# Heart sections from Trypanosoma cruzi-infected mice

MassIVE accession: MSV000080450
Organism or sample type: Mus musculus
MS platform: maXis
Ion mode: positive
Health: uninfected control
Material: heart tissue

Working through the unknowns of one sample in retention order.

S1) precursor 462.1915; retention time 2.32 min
# minor
252.0736; 162.0805; 142.0341 [C6H8NOS+]; 85.0421 [C3H5N2O+]; 136.0650; 184.0755; 188.0583 [C7H10NO5+]; 131.0468 [C4H7N2O3+]; 233.0628; 93.0720 [C7H9+]; 110.0729 [C5H8N3+]; 127.0370
# major
162.0235 [C5H8NO3S+]; 179.0502; 86.0988 [C5H12N+]; 116.0175 [C4H6NOS+]; 130.0525 [C5H8NO3+]; 125.0332; 177.0350
# dominant
84.0459 [C4H6NO+]; 308.0926 [C10H18N3O6S+]; 76.0228 [C2H6NS+]
Call: Tentative composition C19H32N3O8S+. Likely class: Carboxylic acids and derivatives.

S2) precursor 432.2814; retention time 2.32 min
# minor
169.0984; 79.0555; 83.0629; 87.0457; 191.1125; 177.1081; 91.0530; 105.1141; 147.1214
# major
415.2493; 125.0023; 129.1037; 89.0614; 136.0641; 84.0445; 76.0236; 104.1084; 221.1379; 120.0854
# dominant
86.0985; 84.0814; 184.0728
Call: By mass alone: 105.1141 C3H13N4+, 104.1084 C5H14NO+, 89.0614 C4H9O2+, 87.0457 C4H7O2+, 86.0985 C5H12N+, 84.0814 C5H10N+, 83.0629 C4H7N2+, 79.0555 C6H7+.

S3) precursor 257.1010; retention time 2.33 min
# trace
180.0524; 93.0591; 110.0733; 92.0492; 105.0699; 223.1279; 137.0236; 153.0446; 102.9861; 157.0388; 140.1461; 95.0834
# minor
124.0872; 136.0876; 192.1462; 182.0899; 118.0685; 196.1268; 117.0715 [C9H9+]; 238.1560
# dominant
85.0298 [C4H5O2+]; 257.1003 [C10H18NaO6+ precursor]
Call: Tentative composition C10H18NaO6+. Another ion of the same compound would help confirm this.

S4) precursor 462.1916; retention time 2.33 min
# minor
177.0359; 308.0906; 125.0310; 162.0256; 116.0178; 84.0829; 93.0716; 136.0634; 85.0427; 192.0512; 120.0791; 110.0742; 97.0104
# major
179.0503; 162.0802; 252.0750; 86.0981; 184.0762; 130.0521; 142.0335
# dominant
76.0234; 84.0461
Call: By mass alone: 93.0716 C7H9+, 86.0981 C5H12N+, 84.0829 C5H10N+, 84.0461 C4H6NO+. Ranked ion formulas (unconfirmed): C19H32N3O8S+ (92% of fragment height).

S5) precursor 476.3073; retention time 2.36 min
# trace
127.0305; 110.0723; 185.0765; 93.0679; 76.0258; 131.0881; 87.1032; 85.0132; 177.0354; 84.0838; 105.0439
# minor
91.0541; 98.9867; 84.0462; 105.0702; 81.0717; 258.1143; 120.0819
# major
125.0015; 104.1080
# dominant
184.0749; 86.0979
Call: By mass alone: 104.1080 C5H14NO+, 86.0979 C5H12N+, 84.0462 C4H6NO+, 81.0717 C6H9+. Ranked ion formulas (unconfirmed): C22H48NNaO6P+ (93% of fragment height).

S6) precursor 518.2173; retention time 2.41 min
# minor
151.1118; 86.0978 [C5H12N+]; 308.0962; 76.0415 [C2H6NO2+]; 105.0693; 177.0345; 193.1212 [C7H17N2O4+]; 79.0558 [C6H7+]; 110.0741; 129.1044 [C6H13N2O+]; 126.0399; 107.0506 [C7H7O+]; 184.0715; 175.1182 [C9H19OS+]; 120.0833 [C8H10N+]
# major
76.0236 [C2H6NS+]; 162.0237 [C5H8NO3S+]; 130.0509 [C5H8NO3+]; 112.0247 [CH6NO5+]; 81.0346 [C5H5O+]; 179.0511
# dominant
84.0460 [C4H6NO+]
Call: Tentative composition C22H36N3O9S+.

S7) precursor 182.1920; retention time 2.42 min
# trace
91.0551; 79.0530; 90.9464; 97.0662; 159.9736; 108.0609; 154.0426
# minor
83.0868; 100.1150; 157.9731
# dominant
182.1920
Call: Tentative composition C12H24N+.

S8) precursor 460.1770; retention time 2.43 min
# minor
76.0232 [C2H6NS+]; 93.0709 [C7H9+]; 91.0556 [C7H7+]; 116.0190 [C4H6NOS+]; 162.0234 [C5H8NO3S+]; 95.0871 [C7H11+]; 179.0503; 112.0414 [C5H6NO2+]; 145.0650; 169.0613 [C7H9N2O3+]; 184.0732 [C7H10N3O3+]; 79.0577; 95.0529; 231.0472; 109.1018 [C8H13+]; 142.0327 [C6H8NOS+]; 170.1004 [C9H16NS+]
# major
177.0342; 85.0416 [C3H5N2O+]; 130.0514 [C5H8NO3+]; 131.0467 [C4H7N2O3+]
# dominant
84.0464 [C4H6NO+]
Call: Tentative composition C19H30N3O8S+.
Ranked candidates for C19H29N3O8S [M+H]+: CCC=CC=CC(CC(=O)O)SCC(NC(=O)CCC(N)C(=O)O)C(=O)NCC(=O)O (in silico): 0.10; something else: 0.90

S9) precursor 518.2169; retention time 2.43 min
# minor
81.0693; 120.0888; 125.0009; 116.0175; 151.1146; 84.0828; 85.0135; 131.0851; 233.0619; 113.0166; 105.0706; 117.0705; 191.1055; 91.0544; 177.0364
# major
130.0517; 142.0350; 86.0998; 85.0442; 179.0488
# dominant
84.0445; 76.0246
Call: By mass alone: 130.0517 C5H8NO3+, 84.0828 C5H10N+.

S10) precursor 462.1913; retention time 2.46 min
# minor
179.0497; 184.0744 [C7H10N3O3+]; 162.0245 [C5H8NO3S+]; 92.0185 [C2H6NOS+]; 142.0325 [C6H8NOS+]; 233.0594 [C11H9N2O4+]; 185.0397; 76.0404 [C2H6NO2+]; 333.1506 [C14H25N2O5S+]; 231.0450; 387.1584; 116.0181 [C4H6NOS+]; 113.0387 [C9H5+]; 93.0704 [C7H9+]
# major
85.0414 [C3H5N2O+]; 130.0515 [C5H8NO3+]; 76.0234 [C2H6NS+]; 131.0467 [C4H7N2O3+]; 95.0870 [C7H11+]; 462.1930 [C19H32N3O8S+ precursor]
# dominant
84.0464 [C4H6NO+]; 177.0336 [C5H9N2O3S+]
Call: Likely formula C19H31N3O8S ([M+H]+, ion C19H32N3O8S+). Likely class: Carboxylic acids and derivatives.
Ranked candidates for C19H31N3O8S [M+H]+: CCCCCC1OC(=O)CC1SCC(NC(=O)CCC(N)C(=O)O)C(=O)NCC(=O)O (in silico): 0.08; CCCCC=CC(CC(=O)O)SCC(NC(=O)CCC(N)C(=O)O)C(=O)NCC(=O)O (in silico): 0.03; something else: 0.89

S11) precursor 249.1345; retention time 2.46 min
# trace
155.0330
# minor
113.0595 [C6H9O2+]; 146.9992; 187.1043; 129.0548 [C6H9O3+]; 131.0903; 205.9897; 95.0864 [C7H11+]; 143.0857; 155.0547; 101.0571; 130.0782; 178.0689; 99.0809 [C6H11O+]; 103.0435; 173.0783; 188.0996; 217.1094 [C10H17O5+ loss of CH4O]
# major
115.0761 [C6H11O2+]
# dominant
83.0517 [C5H7O+]; 111.0456 [C6H7O2+]
Call: Tentative composition C11H21O6+. This scan alone may not settle the call.
Ranked candidates for C11H20O6 [M+H]+: 6-O-[2-(2-hydroxyethoxy)ethyl] 1-O-methyl hexanedioate, COC(=O)CCCCC(=O)OCCOCCO (in silico): 0.07; CCOC1(C)OC2C(C)OC(OC)C(O)C2O1: 0.04; something else: 0.89

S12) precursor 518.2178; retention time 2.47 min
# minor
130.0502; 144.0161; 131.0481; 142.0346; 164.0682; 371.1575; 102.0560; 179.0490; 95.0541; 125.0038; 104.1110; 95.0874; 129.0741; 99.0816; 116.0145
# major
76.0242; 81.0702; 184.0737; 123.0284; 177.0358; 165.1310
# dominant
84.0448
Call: By mass alone: 165.1310 C11H17O+, 102.0560 C4H8NO2+, 95.0874 C7H11+.

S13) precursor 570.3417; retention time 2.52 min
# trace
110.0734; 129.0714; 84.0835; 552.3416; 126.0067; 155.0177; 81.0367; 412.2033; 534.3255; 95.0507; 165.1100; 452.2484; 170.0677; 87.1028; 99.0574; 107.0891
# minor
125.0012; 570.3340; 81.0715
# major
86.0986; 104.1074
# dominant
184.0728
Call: By mass alone: 104.1074 C5H14NO+, 99.0574 C4H7N2O+, 86.0986 C5H12N+, 81.0715 C6H9+.

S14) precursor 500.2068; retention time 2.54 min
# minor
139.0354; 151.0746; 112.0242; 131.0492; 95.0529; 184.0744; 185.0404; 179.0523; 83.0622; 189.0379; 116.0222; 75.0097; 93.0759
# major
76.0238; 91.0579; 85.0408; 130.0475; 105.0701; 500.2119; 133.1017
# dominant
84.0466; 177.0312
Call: By mass alone: 85.0408 C3H5N2O+, 84.0466 C4H6NO+, 83.0622 C4H7N2+, 75.0097 C2H3O3+.

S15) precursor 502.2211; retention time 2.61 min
# minor
131.0474 [C4H7N2O3+]; 76.0217 [C2H6NS+]; 107.0872 [C8H11+]; 184.0745 [C7H10N3O3+]; 130.0500 [C5H8NO3+]; 93.0714 [C7H9+]; 83.0513 [C5H7O+]; 179.0464 [C8H7N2O3+]; 162.0265; 86.0978 [C5H12N+]; 270.1478 [C12H20N3O4+]; 231.0425 [C11H7N2O4+]; 85.0427; 142.0346 [C6H8NOS+]; 108.0891; 116.0140; 233.0525 [C9H13O5S+]; 107.0519; 207.1199
# major
79.0566 [C6H7+]
# dominant
84.0461 [C4H6NO+]; 177.0348
Call: Likely formula C22H35N3O8S ([M+H]+, ion C22H36N3O8S+). Likely class: Carboxylic acids and derivatives. This scan alone may not settle the call.

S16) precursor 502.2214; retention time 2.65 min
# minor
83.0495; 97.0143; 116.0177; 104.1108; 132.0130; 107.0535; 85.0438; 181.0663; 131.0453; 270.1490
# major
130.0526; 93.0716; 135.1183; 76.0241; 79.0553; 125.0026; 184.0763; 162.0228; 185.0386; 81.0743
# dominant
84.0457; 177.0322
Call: By mass alone: 93.0716 C7H9+, 84.0457 C4H6NO+, 79.0553 C6H7+.

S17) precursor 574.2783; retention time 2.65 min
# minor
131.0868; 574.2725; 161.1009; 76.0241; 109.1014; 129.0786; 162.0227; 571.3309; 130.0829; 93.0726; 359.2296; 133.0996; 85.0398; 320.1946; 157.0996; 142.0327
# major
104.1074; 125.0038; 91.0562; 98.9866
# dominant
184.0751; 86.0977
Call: By mass alone: 104.1074 C5H14NO+, 93.0726 C7H9+, 91.0562 C7H7+, 86.0977 C5H12N+, 85.0398 C3H5N2O+.

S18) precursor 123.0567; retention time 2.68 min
# trace
78.0349 [C5H4N+ loss of CH3NO]; 76.0186; 85.0248
# minor
96.0442 [C5H6NO+ loss of HCN]
# major
80.0511 [C5H6N+ loss of HNCO]
# dominant
123.0567 [C6H7N2O+ precursor]
Call: [M+H]+ of C6H6N2O; best candidate, uncertain: Nicotinamide, NC(=O)c1cccnc1. This scan alone may not settle the call.
Ranked candidates for C6H6N2O [M+H]+: Nicotinamide, NC(=O)c1cccnc1: 0.69; Isonicotinamide, NC(=O)c1ccncc1: 0.04; something else: 0.27

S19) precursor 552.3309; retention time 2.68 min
# trace
98.9848 [H4O4P+]; 276.0739; 535.3239; 105.0705 [C8H9+]; 91.0549; 119.0884; 105.1143; 185.0967
# minor
552.3323 [C26H51NO9P+ precursor]
# major
125.0023 [C2H6O4P+]; 104.1082 [C5H14NO+]
# dominant
184.0750 [C5H15NO4P+]; 86.0983 [C5H12N+]
Call: Tentatively the lipid PC 18:1;O (C26H50NO9P, [M+H]+).

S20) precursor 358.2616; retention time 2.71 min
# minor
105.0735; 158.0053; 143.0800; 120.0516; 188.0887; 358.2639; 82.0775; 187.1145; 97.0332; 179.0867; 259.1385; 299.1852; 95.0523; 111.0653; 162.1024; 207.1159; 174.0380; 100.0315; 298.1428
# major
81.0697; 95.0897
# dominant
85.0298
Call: Tentative composition C19H36NO5+. This scan alone may not settle the call.

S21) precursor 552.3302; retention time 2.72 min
# trace
98.9855 [H4O4P+]; 552.3301 [C26H51NO9P+ precursor]; 185.0776; 534.3184; 81.0715
# minor
104.1085 [C5H14NO+]
# major
125.0010 [C2H6O4P+]; 86.0979 [C5H12N+]
# dominant
184.0752 [C5H15NO4P+]
Call: Tentatively the lipid PC 18:1;O (C26H50NO9P, [M+H]+).

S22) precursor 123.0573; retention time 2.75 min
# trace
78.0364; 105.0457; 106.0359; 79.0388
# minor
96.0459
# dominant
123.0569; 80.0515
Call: Neutral losses: HNCO to 80.0515. By mass alone: 80.0515 C5H6N+.
